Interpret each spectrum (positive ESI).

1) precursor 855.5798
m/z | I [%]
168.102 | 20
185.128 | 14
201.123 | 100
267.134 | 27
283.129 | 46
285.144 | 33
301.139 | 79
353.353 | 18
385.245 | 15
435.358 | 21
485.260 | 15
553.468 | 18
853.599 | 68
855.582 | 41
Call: No annotation. RT 781 s.

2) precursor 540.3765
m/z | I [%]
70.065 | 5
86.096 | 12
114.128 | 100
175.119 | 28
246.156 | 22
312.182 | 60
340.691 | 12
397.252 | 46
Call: Small ions: 114.128 C7H16N+, 86.096 C5H12N+, 70.065 C4H8N+. RT 911 s.

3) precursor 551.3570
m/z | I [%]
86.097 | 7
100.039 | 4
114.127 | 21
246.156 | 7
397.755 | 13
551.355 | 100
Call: Small ions: 114.127 C7H16N+, 100.039 C4H6NO2+, 86.097 C5H12N+. Often a marker: 86.097 (leucine or isoleucine immonium); isomers are possible. RT 829 s.

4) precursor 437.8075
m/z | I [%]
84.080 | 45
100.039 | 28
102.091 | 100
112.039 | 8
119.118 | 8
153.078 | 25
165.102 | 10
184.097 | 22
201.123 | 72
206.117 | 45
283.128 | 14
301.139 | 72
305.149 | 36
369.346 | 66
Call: Small ions: 119.118 C5H15N2O+, 112.039 C5H6NO2+, 100.039 C4H6NO2+, 84.080 C5H10N+. Often a marker: 84.080 (lysine or pipecolate immonium); isomers are possible. RT 799 s.

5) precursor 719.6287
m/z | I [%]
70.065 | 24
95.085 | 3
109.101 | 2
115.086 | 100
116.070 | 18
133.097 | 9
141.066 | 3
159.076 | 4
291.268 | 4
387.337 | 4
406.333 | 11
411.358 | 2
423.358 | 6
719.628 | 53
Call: Likely formula C44H82N2O5 ([M+H]+, ion C44H83N2O5+). Likely class: Carboxylic acids and derivatives. (p = 0.98). RT 1116 s.
Annotated peaks: 70.065 = C4H8N+ | 115.086 = C5H11N2O+ | 116.070 = C5H10NO2+ | 133.097 = C5H13N2O2+ | 159.076 = C6H11N2O3+ | 291.268 = C20H35O+ | 387.337 = C25H43N2O+ | 406.333 = C25H44NO3+ | 423.358 = C25H47N2O3+ | 719.628 = C44H83N2O5+ (precursor)
Possible structures for C44H82N2O5 [M+H]+ (probability): CCCCCCCCC=CC(CCCCCCCCC(=O)NC(CCCN)C(=O)O)OC(=O)CCCCCCCC=CCCCCCCCCC: 0.22 | CCCCCCCCC=CCCCCCCCC(CC(=O)NC(CCCN)C(=O)O)OC(=O)CCCCCCCC=CCCCCCCCCC (in silico): 0.03 | not listed: 0.75

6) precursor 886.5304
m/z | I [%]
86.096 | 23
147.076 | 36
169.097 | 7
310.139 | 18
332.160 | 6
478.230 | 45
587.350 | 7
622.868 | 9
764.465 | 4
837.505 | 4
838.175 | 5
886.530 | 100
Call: Small ions: 147.076 C5H11N2O3+, 86.096 C5H12N+. Often a marker: 86.096 (leucine or isoleucine immonium); isomers are possible. RT 1158 s.

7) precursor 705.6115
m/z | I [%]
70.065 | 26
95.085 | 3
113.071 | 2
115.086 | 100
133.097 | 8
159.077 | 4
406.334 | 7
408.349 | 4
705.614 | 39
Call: Likely formula C43H80N2O5 ([M+H]+, ion C43H81N2O5+). (p = 0.99). RT 1061 s.
Annotated peaks: 70.065 = C4H8N+ | 115.086 = C5H11N2O+ | 133.097 = C5H13N2O2+ | 159.077 = C6H11N2O3+ | 406.334 = C25H44NO3+ | 408.349 = C25H46NO3+ | 705.614 = C43H81N2O5+ (precursor)
Possible structures for C43H80N2O5 [M+H]+ (probability): CCCCCCCCC=CCCCCCCCC(=O)OC(C=CCCCCCCCC)CCCCCCCCC(=O)NC(CCCN)C(=O)O: 0.17 | CCCCCCCCC=CCCCCCCCC(=O)OC(CCCCCCCC=CCCCCCCCC)CC(=O)NC(CCCN)C(=O)O (in silico): 0.08 | CCCCCCC=CCC=CCCCCCCCCCC(=O)OC(CCCCCCCC)CCCCCCCC(=O)NC(CCCN)C(=O)O: 0.04 | not listed: 0.71

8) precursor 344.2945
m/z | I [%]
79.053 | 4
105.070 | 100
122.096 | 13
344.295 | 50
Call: Likely formula C23H37NO ([M+H]+, ion C23H38NO+). (p = 0.75). RT 975 s.
Annotated peaks: 79.053 = C6H7+ | 105.070 = C8H9+ | 122.096 = C8H12N+ | 344.295 = C23H38NO+ (precursor)

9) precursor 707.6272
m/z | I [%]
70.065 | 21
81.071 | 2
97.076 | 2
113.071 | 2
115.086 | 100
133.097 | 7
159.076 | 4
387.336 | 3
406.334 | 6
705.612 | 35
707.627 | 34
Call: Likely formula C43H82N2O5 ([M+H]+, ion C43H83N2O5+). Likely class: Carboxylic acids and derivatives. (p = 0.98). RT 1138 s.
Annotated peaks: 70.065 = C4H8N+ | 115.086 = C5H11N2O+ | 133.097 = C5H13N2O2+ | 159.076 = C6H11N2O3+ | 707.627 = C43H83N2O5+ (precursor)
Possible structures for C43H82N2O5 [M+H]+ (probability): CCCCCCCCC=CCCCCCCCC(=O)OC(CCCCCCCCCCC)CCCCCCCC(=O)NC(CCCN)C(=O)O: 0.09 | CCCCCCCCC=CCCCC(CCCCCCCC(=O)NC(CCCN)C(=O)O)OC(=O)CCCCCCCCCCCCCCC: 0.03 | CCCCCCCCC=CC(CCCCCCCCC(=O)NC(CCCN)C(=O)O)OC(=O)CCCCCCCCCCCCCCCCC: 0.03 | not listed: 0.85

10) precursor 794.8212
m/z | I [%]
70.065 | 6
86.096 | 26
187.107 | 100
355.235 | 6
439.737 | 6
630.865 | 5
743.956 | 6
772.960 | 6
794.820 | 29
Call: Small ions: 86.096 C5H12N+, 70.065 C4H8N+. Often a marker: 86.096 (leucine or isoleucine immonium); isomers are possible. RT 985 s.

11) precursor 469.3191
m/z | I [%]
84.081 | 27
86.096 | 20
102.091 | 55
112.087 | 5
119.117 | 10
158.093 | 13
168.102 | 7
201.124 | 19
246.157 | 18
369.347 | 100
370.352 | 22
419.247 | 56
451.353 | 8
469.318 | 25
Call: Small ions: 119.117 C5H15N2O+, 86.096 C5H12N+, 84.081 C5H10N+. Often a marker: 86.096 (leucine or isoleucine immonium), 84.081 (lysine or pipecolate immonium); isomers are possible. RT 805 s.

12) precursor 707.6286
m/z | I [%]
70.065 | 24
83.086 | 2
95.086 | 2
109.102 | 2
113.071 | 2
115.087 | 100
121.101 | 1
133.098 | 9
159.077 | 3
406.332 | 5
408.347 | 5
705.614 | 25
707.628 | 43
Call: Likely formula C43H82N2O5 ([M+H]+, ion C43H83N2O5+). Likely class: Carboxylic acids and derivatives. (p = 0.98). RT 1024 s.
Annotated peaks: 70.065 = C4H8N+ | 115.087 = C5H11N2O+ | 133.098 = C5H13N2O2+ | 406.332 = C25H44NO3+ | 408.347 = C25H46NO3+ | 707.628 = C43H83N2O5+ (precursor)
Possible structures for C43H82N2O5 [M+H]+ (probability): CCCCCCCCC=CCCCCCCCC(=O)OC(CCCCCCCCCCC)CCCCCCCC(=O)NC(CCCN)C(=O)O: 0.09 | CCCCCCCCC=CCCCC(CCCCCCCC(=O)NC(CCCN)C(=O)O)OC(=O)CCCCCCCCCCCCCCC: 0.03 | CCCCCCCCC=CC(CCCCCCCCC(=O)NC(CCCN)C(=O)O)OC(=O)CCCCCCCCCCCCCCCCC: 0.03 | not listed: 0.85

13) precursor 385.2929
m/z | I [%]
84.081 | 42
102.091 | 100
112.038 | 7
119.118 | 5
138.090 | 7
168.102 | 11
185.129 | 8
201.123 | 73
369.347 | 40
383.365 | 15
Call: Small ions: 119.118 C5H15N2O+, 112.038 C5H6NO2+, 84.081 C5H10N+. Often a marker: 84.081 (lysine or pipecolate immonium); isomers are possible. Candidate ion formulas, none certain: C18H37N6O3+ (79% of fragment height). RT 784 s.

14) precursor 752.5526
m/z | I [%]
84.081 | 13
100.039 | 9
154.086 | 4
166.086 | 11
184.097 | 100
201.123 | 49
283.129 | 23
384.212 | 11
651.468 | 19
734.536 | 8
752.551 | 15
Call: Small ions: 100.039 C4H6NO2+, 84.081 C5H10N+. RT 821 s.

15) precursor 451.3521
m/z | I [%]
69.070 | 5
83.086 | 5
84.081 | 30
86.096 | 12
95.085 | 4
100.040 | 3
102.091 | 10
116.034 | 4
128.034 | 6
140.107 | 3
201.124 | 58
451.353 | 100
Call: Candidate ion formulas, none certain: C26H47N2O4+ (100% of fragment height). If right, neutral C26H46N2O4, [M+H]+. Under C26H47N2O4+: fragments: 201.124 C9H17N2O3+, 140.107 C8H14NO+, 128.034 C5H6NO3+, 116.034 C4H6NO3+, 102.091 C5H12NO+, 100.040 C4H6NO2+, 95.085 C7H11+, 86.096 C5H12N+, 84.081 C5H10N+, 83.086 C6H11+, 69.070 C5H9+. RT 885 s.

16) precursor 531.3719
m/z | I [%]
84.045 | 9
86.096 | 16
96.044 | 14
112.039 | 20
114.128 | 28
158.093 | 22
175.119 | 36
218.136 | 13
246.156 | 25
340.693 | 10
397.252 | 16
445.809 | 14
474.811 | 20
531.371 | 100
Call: Small ions: 114.128 C7H16N+, 112.039 C5H6NO2+, 86.096 C5H12N+, 84.045 C4H6NO+. Often a marker: 86.096 (leucine or isoleucine immonium), 84.045 (glutamate or glutamine fragment); isomers are possible. RT 919 s.

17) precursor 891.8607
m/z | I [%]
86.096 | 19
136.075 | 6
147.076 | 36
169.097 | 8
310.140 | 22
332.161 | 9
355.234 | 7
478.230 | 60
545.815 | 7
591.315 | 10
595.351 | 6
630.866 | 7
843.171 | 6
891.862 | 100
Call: Small ions: 147.076 C5H11N2O3+, 86.096 C5H12N+. Often a marker: 86.096 (leucine or isoleucine immonium); isomers are possible. RT 932 s.

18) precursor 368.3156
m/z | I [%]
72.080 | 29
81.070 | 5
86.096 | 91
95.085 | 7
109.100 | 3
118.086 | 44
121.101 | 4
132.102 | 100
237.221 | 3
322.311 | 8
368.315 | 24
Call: Tentatively the lipid FA 16:1 amide of leucine (C22H41NO3, [M+H]+). (p = 0.67). RT 939 s.
Annotated peaks: 72.080 = C4H10N+ | 81.070 = C6H9+ | 86.096 = C5H12N+ | 95.085 = C7H11+ | 118.086 = C5H12NO2+ | 132.102 = C6H14NO2+ | 322.311 = C21H40NO+ (loss of CH2O2) | 368.315 = C22H42NO3+ (precursor)

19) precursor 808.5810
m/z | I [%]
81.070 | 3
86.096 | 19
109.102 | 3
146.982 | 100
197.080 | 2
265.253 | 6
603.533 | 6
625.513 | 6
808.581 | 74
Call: Likely formula C44H84NO8P ([M+Na]+, ion C44H84NNaO8P+). Likely class: Glycerophospholipids. (p = 0.82). RT 985 s.
Annotated peaks: 86.096 = C5H12N+ | 146.982 = C2H5NaO4P+ | 265.253 = C18H33O+ | 808.581 = C44H84NNaO8P+ (precursor)

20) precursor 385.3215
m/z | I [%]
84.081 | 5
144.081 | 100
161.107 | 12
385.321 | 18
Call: [M+H]+ of C25H40N2O; probably tryptamine-C15:0, CCCCCCCCCCCCCCC(=O)NCCc1c[nH]c2ccccc12 or a near isomer. Likely class: Indoles and derivatives. (p = 0.78). RT 1002 s.
Annotated peaks: 84.081 = C5H10N+ | 144.081 = C10H10N+ | 161.107 = C10H13N2+ | 385.321 = C25H41N2O+ (precursor)
Possible structures for C25H40N2O [M+H]+ (probability): tryptamine-C15:0, CCCCCCCCCCCCCCC(=O)NCCc1c[nH]c2ccccc12: 0.17 | not listed: 0.83

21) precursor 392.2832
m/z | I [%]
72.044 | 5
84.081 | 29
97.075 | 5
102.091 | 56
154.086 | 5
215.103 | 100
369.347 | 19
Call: Small ions: 84.081 C5H10N+, 72.044 C3H6NO+. Often a marker: 84.081 (lysine or pipecolate immonium); isomers are possible. RT 854 s.

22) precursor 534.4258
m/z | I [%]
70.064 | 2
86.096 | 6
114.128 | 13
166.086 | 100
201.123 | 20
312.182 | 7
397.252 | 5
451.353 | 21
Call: Small ions: 114.128 C7H16N+, 86.096 C5H12N+. Candidate ion formulas, none certain: C31H56N3O4+ (85% of fragment height). RT 956 s.

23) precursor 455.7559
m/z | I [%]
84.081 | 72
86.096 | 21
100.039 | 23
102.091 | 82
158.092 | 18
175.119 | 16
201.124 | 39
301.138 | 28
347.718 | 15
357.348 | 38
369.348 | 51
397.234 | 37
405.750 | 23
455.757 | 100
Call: Small ions: 158.092 C6H12N3O2+, 100.039 C4H6NO2+, 86.096 C5H12N+, 84.081 C5H10N+. Often a marker: 86.096 (leucine or isoleucine immonium), 84.081 (lysine or pipecolate immonium); isomers are possible. RT 807 s.

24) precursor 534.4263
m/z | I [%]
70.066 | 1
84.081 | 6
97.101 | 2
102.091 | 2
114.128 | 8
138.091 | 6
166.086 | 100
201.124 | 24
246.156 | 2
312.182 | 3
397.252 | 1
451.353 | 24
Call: Small ions: 114.128 C7H16N+, 84.081 C5H10N+. Candidate ion formulas, none certain: C31H56N3O4+ (92% of fragment height). RT 885 s.

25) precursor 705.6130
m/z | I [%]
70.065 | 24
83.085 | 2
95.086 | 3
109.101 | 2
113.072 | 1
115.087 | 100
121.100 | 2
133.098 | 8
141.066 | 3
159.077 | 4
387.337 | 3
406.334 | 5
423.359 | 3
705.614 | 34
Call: Likely formula C43H80N2O5 ([M+H]+, ion C43H81N2O5+). (p = 0.99). RT 1141 s.
Annotated peaks: 70.065 = C4H8N+ | 115.087 = C5H11N2O+ | 133.098 = C5H13N2O2+ | 406.334 = C25H44NO3+ | 705.614 = C43H81N2O5+ (precursor)
Possible structures for C43H80N2O5 [M+H]+ (probability): CCCCCCCCC=CCCCCCCCC(=O)OC(C=CCCCCCCCC)CCCCCCCCC(=O)NC(CCCN)C(=O)O: 0.17 | CCCCCCCCC=CCCCCCCCC(=O)OC(CCCCCCCC=CCCCCCCCC)CC(=O)NC(CCCN)C(=O)O (in silico): 0.08 | CCCCCCC=CCC=CCCCCCCCCCC(=O)OC(CCCCCCCC)CCCCCCCC(=O)NC(CCCN)C(=O)O: 0.04 | not listed: 0.71

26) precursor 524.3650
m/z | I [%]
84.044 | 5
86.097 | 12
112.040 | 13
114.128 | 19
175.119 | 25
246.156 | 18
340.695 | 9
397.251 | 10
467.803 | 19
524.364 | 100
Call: Small ions: 114.128 C7H16N+, 112.040 C5H6NO2+, 86.097 C5H12N+, 84.044 C4H6NO+. Often a marker: 86.097 (leucine or isoleucine immonium), 84.044 (glutamate or glutamine fragment); isomers are possible. RT 884 s.

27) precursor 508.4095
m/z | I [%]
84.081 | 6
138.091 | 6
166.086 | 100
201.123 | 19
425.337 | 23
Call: Small ions: 84.081 C5H10N+. Candidate ion formulas, none certain: C29H54N3O4+ (100% of fragment height). RT 863 s.

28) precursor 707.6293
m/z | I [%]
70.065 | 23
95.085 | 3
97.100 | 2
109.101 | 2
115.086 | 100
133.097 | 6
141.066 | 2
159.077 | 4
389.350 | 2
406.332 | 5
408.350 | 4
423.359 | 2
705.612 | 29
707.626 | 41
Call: Likely formula C43H82N2O5 ([M+H]+, ion C43H83N2O5+). Likely class: Carboxylic acids and derivatives. (p = 0.98). RT 1107 s.
Annotated peaks: 70.065 = C4H8N+ | 115.086 = C5H11N2O+ | 133.097 = C5H13N2O2+ | 406.332 = C25H44NO3+ | 707.626 = C43H83N2O5+ (precursor)
Possible structures for C43H82N2O5 [M+H]+ (probability): CCCCCCCCC=CCCCCCCCC(=O)OC(CCCCCCCCCCC)CCCCCCCC(=O)NC(CCCN)C(=O)O: 0.09 | CCCCCCCCC=CCCCC(CCCCCCCC(=O)NC(CCCN)C(=O)O)OC(=O)CCCCCCCCCCCCCCC: 0.03 | CCCCCCCCC=CC(CCCCCCCCC(=O)NC(CCCN)C(=O)O)OC(=O)CCCCCCCCCCCCCCCCC: 0.03 | not listed: 0.85

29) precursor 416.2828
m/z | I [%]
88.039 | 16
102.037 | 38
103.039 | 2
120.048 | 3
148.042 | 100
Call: Candidate ion formulas, none certain: C22H42NO4S+ (100% of fragment height). If right, neutral C22H41NO4S, [M+H]+. Under C22H42NO4S+: fragment formulas: 148.042 C5H10NO2S+, 102.037 C4H8NS+, 88.039 C3H6NO2+. RT 817 s.

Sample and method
Source: Pleionea
MS platform: impact II
Study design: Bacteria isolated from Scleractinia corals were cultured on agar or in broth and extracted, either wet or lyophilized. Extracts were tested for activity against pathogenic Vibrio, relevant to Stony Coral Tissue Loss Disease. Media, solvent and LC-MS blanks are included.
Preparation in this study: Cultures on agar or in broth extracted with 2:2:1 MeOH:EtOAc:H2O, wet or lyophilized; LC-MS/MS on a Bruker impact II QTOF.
Strain: Cn-H1-48
Extract: Wet
Medium: agar
Dataset: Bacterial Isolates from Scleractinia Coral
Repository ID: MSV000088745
